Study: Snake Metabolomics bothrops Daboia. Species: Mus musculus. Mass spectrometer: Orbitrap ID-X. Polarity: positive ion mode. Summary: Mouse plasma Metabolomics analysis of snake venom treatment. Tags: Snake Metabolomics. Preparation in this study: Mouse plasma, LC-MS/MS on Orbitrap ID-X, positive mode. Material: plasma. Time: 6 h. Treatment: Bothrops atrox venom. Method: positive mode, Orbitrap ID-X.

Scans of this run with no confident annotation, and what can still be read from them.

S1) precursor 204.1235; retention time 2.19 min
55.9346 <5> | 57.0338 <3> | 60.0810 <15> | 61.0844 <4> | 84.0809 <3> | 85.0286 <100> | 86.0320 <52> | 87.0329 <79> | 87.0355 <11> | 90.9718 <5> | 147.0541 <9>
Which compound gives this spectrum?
The ion is C9H18NO4+.

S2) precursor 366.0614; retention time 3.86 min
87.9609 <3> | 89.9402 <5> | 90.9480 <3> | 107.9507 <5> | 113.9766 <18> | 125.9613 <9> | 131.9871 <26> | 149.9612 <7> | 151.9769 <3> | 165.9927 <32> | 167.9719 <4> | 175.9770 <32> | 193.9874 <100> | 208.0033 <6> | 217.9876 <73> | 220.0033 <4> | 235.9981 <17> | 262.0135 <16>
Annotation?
Likely inorganic or metal-containing ion.

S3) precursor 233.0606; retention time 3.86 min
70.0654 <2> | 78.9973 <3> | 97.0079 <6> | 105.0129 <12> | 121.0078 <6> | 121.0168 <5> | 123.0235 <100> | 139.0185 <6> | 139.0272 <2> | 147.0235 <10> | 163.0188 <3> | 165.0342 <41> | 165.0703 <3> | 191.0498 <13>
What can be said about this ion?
Precursor loses C2H2O to 191.0498. Formula candidates: C16H9O2+, score 0.63.

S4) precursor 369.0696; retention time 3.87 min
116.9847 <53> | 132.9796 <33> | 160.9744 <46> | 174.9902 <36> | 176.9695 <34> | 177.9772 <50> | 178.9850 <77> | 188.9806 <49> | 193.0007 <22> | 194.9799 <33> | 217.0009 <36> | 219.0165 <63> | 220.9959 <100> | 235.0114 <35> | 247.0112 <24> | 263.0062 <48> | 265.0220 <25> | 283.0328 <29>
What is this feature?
Formula candidates: C11H18N2O10P+, score 0.54. Top candidate: [M+H]+ of C11H17N2O10P. If C11H18N2O10P+: fragment formulas: 283.0328 C7H12N2O8P+, 265.0220 C7H10N2O7P+, 263.0062 C7H8N2O7P+, 247.0112 C7H8N2O6P+, 235.0114 C6H8N2O6P+, 220.9959 C5H6N2O6P+, 219.0165 C6H8N2O5P+, 217.0009 C6H6N2O5P+, 194.9799 C3H4N2O6P+, 193.0007 C4H6N2O5P+, 188.9806 C2H6O8P+, 178.9850 C3H4N2O5P+, 176.9695 C3H2N2O5P+, 174.9902 C4H4N2O4P+, 160.9744 C3H2N2O4P+, 132.9796 C2H2N2O3P+.

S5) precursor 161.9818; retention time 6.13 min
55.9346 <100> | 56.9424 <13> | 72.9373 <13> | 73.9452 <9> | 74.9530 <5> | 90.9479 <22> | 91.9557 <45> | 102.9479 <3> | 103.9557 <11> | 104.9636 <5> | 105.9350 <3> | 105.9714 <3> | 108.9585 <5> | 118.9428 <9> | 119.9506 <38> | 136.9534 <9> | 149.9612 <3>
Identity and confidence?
Likely inorganic or metal-containing ion.

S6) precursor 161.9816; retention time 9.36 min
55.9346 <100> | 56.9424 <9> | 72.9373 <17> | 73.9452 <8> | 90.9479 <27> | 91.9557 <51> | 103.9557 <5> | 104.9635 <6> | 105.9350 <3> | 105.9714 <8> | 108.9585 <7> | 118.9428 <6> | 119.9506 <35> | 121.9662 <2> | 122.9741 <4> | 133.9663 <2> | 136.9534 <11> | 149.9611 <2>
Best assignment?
Likely inorganic or metal-containing ion.

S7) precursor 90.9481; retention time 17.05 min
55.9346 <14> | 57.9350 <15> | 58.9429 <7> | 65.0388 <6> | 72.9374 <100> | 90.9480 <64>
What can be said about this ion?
Precursor loses H2O to 72.9374.

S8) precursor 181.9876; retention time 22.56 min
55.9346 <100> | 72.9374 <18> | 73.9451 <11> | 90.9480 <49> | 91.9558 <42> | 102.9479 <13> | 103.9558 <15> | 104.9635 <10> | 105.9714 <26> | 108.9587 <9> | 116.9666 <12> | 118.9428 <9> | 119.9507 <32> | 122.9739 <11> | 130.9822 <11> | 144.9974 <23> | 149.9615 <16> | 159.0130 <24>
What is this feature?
Likely inorganic or metal-containing ion.

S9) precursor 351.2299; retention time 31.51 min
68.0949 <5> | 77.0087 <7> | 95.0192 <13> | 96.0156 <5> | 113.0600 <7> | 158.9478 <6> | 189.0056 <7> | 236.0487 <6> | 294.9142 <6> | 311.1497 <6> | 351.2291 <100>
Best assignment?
The ion is C22H32NaO2+. Another ion of the same compound would help confirm this.

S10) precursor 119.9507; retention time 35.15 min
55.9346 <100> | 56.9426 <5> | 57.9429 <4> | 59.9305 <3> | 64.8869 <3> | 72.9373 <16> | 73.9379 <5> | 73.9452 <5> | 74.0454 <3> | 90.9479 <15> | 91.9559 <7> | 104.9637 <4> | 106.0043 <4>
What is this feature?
Likely inorganic or metal-containing ion.
